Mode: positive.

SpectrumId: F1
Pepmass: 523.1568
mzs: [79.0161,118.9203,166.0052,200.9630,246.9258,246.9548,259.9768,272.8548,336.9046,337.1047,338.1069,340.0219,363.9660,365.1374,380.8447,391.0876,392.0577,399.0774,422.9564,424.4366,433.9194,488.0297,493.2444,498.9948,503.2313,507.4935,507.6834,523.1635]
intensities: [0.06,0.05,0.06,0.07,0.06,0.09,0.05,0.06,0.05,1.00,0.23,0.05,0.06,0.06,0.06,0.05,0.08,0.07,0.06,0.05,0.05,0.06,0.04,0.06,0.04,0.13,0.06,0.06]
annotation: ["C3H4NaO+",null,null,"C4H2NaO8+",null,null,null,null,null,null,null,null,null,null,null,null,null,null,null,null,null,null,null,null,null,null,null,null]
Call: Best ion formula, uncertain: C26H28NaO10+. Retention time: 1.7 min.

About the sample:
Instrument: maXis
Run type: blank
Data set: Danone fermentation study
